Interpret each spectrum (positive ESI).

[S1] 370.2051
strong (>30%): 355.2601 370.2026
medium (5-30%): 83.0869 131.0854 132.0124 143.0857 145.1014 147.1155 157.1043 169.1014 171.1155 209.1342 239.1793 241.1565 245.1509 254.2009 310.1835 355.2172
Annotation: Best ion formula, uncertain: C19H32NO4S+. A better scan would help confirm this. Observed at 4.8 min.

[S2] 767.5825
strong (>30%): 357.2790 [C24H37O2+]
medium (5-30%): 358.2823 375.2910
weak (<5%): 135.1151 161.1302 181.1217 195.1395 215.1767 359.2769 [C20H39O5+]
Annotation: Best ion formula, uncertain: C48H79O7+. Another ion of the same compound would help confirm this. Observed at 4.9 min.

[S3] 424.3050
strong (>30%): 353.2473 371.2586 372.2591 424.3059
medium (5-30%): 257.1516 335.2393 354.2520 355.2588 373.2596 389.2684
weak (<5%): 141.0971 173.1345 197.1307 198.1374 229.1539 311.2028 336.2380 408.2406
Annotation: Composition C24H42NO5+; not identified further. A better scan would help confirm this. Observed at 4.7 min.

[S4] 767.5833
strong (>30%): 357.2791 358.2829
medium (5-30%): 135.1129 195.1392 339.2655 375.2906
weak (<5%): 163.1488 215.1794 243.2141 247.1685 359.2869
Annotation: Best ion formula, uncertain: C48H79O7+. Another ion of the same compound would help confirm this. Observed at 4.8 min.

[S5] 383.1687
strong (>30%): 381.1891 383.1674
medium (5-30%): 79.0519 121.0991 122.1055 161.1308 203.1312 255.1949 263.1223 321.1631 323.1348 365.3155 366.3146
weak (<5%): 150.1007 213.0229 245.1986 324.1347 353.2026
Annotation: Best ion formula, uncertain: C17H28NaO8+. A better scan would help confirm this. Observed at 4.7 min.

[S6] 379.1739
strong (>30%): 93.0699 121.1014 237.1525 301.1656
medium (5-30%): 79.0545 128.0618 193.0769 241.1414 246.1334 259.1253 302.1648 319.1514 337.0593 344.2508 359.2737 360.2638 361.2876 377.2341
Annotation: Neutral losses: C2H4O2 to 319.1514. Low-mass fragments fit 121.1014 C9H13+, 93.0699 C7H9+, 79.0545 C6H7+. Observed at 4.7 min.

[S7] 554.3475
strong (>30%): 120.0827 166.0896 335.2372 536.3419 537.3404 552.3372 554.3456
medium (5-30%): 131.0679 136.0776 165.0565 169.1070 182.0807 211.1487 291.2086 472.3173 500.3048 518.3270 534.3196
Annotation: Composition C33H48NO6+; not identified further. A better scan would help confirm this. Observed at 4.8 min.

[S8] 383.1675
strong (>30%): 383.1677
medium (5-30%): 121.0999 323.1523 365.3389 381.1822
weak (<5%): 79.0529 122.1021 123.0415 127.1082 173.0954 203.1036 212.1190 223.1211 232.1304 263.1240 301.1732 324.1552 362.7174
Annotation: Best ion formula, uncertain: C17H28NaO8+. A better scan would help confirm this. Observed at 4.7 min.

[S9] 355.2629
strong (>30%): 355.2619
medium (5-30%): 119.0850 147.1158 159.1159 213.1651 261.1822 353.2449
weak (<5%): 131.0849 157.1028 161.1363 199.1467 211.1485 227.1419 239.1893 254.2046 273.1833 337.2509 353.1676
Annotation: Composition C24H35O2+; not identified further. Observed at 4.7 min.

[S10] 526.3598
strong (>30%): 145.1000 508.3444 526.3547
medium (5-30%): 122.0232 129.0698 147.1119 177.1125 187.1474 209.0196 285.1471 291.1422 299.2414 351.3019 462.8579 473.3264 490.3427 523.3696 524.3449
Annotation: Low-mass fragments fit 147.1119 C6H15N2O2+, 145.1000 C11H13+, 129.0698 C10H9+. Observed at 4.6 min.

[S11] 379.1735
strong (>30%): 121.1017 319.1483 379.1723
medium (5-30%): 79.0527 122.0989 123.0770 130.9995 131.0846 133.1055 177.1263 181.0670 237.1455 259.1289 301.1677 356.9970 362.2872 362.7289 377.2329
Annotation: Best ion formula, uncertain: C18H28NaO7+. A better scan would help confirm this. Observed at 4.7 min.

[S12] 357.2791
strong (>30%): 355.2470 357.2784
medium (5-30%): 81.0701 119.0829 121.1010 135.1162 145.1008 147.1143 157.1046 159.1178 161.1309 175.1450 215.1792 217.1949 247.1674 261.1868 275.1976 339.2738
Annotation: Best ion formula, uncertain: C24H37O2+. Observed at 4.8 min.

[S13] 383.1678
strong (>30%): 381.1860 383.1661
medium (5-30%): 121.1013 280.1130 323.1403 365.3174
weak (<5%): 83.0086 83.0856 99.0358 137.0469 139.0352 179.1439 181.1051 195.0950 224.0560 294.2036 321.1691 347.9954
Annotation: Best ion formula, uncertain: C17H28NaO8+. A better scan would help confirm this. Observed at 4.7 min.

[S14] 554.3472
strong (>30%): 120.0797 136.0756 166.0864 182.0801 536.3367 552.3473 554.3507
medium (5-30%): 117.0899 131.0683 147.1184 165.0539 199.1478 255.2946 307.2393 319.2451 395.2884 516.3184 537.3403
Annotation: Low-mass fragments fit 136.0756 C8H10NO+, 120.0797 C8H10N+. Possible markers: 136.0756 (tyrosine immonium), 120.0797 (phenylalanine immonium). Observed at 4.8 min.

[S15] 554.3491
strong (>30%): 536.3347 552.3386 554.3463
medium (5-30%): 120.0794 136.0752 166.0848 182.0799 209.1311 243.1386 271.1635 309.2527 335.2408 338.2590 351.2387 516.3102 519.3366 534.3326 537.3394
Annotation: Composition C33H48NO6+; not identified further. A better scan would help confirm this. Observed at 4.8 min.

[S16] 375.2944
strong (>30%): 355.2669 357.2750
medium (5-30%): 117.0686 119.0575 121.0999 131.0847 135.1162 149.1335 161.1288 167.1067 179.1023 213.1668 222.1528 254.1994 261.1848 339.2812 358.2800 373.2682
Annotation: Low-mass fragments fit 167.1067 C10H15O2+, 135.1162 C10H15+, 131.0847 C10H11+. Observed at 4.8 min.

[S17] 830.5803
strong (>30%): 371.2568 [C24H35O3+] 424.3059 [C24H42NO5+] 425.3093 429.2602 [C26H37O5+]
medium (5-30%): 335.2475 353.2466 [C24H33O2+] 354.2525 355.2626 [C24H35O2+] 372.2620 389.2581 390.2691 426.3207 [C24H44NO5+] 430.2635 815.5554
weak (<5%): 259.1715 317.2243 [C24H29+] 336.2474 830.5720 [C48H80NO10+ (precursor)]
Annotation: Best ion formula, uncertain: C48H80NO10+. Another ion of the same compound would help confirm this. Observed at 4.7 min.

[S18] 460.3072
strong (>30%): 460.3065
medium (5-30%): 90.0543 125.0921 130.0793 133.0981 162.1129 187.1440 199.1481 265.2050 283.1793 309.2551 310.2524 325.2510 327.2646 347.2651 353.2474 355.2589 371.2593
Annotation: Best ion formula, uncertain: C27H42NO5+. A better scan would help confirm this. Observed at 4.8 min.

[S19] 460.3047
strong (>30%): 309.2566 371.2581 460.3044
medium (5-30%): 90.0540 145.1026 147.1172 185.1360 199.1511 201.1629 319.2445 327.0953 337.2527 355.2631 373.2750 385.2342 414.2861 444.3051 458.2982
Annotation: Best ion formula, uncertain: C27H42NO5+. Observed at 4.7 min.

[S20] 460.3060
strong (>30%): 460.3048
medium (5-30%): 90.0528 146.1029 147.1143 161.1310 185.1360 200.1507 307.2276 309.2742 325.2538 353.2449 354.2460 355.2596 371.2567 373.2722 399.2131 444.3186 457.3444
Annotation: Best ion formula, uncertain: C27H42NO5+. Observed at 4.8 min.

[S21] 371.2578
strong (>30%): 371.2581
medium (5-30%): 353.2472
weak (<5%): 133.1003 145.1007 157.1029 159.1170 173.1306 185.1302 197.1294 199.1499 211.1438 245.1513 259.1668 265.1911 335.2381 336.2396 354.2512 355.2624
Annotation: Composition C24H35O3+; not identified further. A better scan would help confirm this. Observed at 4.7 min.

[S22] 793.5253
strong (>30%): 385.2372 [C24H33O4+] 386.2426
medium (5-30%): 213.1272 [C15H17O+] 233.0623 298.0887 355.2597 368.2338 373.2715 [C24H37O3+] 383.2092 389.2708 404.2753 407.2214 [C26H31O4+] 790.4315 790.5439
weak (<5%): 169.1020 203.1070 562.5989 715.3599
Annotation: Best ion formula, uncertain: C48H73O9+. Observed at 4.7 min.
Possible structures for C48H72O9 [M+H]+ (probability): CC(CCC(=O)OC1CCC2(C)C(C1)CC(O)C1C2CC(O)C2(C)C(C(C)CCC(=O)O)CCC12)C1CCC2C3C(=O)CC4CC(=O)CCC4(C)C3CC(=O)C12C 15% | none of these 85%

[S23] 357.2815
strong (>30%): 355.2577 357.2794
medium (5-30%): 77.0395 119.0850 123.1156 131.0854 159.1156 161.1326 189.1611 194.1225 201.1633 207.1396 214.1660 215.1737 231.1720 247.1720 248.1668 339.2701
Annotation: Neutral losses: H2O to 339.2701. Low-mass fragments fit 131.0854 C10H11+, 119.0850 C9H11+. Observed at 4.8 min.

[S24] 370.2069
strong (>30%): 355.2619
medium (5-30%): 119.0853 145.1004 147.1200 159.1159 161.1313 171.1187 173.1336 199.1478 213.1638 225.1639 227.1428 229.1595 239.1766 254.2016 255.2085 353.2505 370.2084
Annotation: Low-mass fragments fit 161.1313 C12H17+, 159.1159 C12H15+, 145.1004 C11H13+, 119.0853 C9H11+. Observed at 4.8 min.

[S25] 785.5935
strong (>30%): 357.2787 [C24H37O2+]
medium (5-30%): 358.2815 375.2901
weak (<5%): 339.2668 [C24H35O+] 359.2840
Annotation: Composition C48H81O8+; not identified further. A better scan would help confirm this. Observed at 4.9 min.

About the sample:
Organism: Homo sapiens
MS platform: maXis impact HD
Study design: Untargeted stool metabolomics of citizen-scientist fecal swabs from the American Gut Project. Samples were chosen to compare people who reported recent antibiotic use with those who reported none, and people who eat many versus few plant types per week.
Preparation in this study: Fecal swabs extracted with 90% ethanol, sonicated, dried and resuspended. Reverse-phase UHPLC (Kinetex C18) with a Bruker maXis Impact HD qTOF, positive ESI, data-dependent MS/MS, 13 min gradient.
Material: stool (fecal swab)
Extract: 90% ethanol-water
Method: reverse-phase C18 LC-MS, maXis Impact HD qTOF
Dataset: American Gut Phase 1 - Metabolomics
Tags: human, stool, fecal, metabolome
